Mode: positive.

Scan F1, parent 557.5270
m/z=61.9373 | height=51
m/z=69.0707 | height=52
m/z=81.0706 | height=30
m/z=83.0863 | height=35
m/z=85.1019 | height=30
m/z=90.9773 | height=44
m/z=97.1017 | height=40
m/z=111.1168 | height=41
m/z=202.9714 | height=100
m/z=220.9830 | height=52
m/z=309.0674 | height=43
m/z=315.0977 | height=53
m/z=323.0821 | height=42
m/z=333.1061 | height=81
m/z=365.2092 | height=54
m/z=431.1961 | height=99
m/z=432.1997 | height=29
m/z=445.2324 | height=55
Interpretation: By mass alone: 111.1168 C8H15+, 97.1017 C7H13+, 85.1019 C6H13+, 83.0863 C6H11+, 81.0706 C6H9+, 69.0707 C5H9+. No confident formula. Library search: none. tR 951 s.

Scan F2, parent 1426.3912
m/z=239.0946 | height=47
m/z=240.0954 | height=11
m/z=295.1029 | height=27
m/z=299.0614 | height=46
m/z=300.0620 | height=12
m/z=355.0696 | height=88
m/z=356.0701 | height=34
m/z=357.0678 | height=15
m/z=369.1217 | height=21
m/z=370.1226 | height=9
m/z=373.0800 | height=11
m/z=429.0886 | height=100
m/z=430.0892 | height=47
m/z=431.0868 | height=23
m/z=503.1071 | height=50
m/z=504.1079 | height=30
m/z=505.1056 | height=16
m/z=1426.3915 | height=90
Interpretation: Reads as siloxane background ion. This scan alone may not settle the call. Estimated probability 0.93. tR 952 s.

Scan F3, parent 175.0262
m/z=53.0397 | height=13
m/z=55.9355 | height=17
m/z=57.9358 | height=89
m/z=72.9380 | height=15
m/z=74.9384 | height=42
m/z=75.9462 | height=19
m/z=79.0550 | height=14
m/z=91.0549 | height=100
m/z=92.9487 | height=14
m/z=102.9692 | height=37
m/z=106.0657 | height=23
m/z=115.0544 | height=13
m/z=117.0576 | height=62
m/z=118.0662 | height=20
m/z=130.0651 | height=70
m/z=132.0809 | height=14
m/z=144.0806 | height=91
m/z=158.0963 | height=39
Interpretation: No confident formula. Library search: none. tR 960 s.

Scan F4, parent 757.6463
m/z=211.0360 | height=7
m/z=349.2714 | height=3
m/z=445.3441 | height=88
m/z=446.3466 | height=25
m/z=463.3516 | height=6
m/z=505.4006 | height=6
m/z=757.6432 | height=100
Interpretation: Candidate ion formulas, none certain: C47H85N2O5+, score 0.10. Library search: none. tR 963 s.

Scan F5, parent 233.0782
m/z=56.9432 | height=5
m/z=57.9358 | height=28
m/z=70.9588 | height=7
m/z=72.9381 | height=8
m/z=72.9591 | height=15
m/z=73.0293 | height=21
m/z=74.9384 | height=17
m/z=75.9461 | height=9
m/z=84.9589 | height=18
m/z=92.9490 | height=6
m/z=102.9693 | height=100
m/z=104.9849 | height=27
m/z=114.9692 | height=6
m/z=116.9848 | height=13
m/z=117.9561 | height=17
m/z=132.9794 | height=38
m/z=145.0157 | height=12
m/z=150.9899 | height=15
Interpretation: Best ion formula, uncertain: C11H14NaO4+. This spectrum alone may not be enough to confirm it. Much of the strong signal is not assigned to this ion. tR 965 s.

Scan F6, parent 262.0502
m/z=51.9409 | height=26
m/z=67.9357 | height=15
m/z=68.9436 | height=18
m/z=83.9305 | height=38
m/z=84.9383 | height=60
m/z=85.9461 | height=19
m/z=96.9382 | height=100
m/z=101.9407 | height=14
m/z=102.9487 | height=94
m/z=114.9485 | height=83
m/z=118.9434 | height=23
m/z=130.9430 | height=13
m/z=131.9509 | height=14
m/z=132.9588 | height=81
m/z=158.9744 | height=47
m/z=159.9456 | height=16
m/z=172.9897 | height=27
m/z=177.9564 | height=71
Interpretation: Reads as inorganic or metal-containing ion. Estimated probability 0.80. tR 971 s.

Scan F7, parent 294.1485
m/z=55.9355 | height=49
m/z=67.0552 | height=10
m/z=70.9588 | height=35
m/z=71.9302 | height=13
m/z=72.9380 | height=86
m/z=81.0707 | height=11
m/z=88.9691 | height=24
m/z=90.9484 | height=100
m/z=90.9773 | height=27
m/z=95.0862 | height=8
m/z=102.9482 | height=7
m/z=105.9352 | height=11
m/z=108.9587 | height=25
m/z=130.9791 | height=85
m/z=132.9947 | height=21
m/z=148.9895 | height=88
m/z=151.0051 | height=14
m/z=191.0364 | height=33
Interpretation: Probably not a sample metabolite as such: iron adduct ion, FeC13H29NONa+. Estimated probability 0.71. tR 977 s.

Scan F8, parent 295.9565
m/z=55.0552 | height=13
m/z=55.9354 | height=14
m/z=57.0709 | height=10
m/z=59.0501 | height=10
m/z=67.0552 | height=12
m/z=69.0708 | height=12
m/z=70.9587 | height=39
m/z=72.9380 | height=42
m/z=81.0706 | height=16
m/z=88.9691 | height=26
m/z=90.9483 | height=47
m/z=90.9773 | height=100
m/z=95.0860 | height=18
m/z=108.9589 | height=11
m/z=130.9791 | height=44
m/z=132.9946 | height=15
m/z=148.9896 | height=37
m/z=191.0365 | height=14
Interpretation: Probably not a sample metabolite as such: iron adduct ion, FeC5H8N2O9+. Estimated probability 0.72. tR 985 s.

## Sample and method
Sample origin: Desmonostoc muscorum
Acquired on: Q Exactive Focus
Preparation in this study: SPE fractionation with n-hexane, ethyl acetate and methanol; analysed on a Q Exactive Focus.
Method: Q Exactive Focus
Strain: LEGE 12446
Material: cyanobacterial biomass extract
Dataset: Desmonostoc muscorum LEGE 12446
Repository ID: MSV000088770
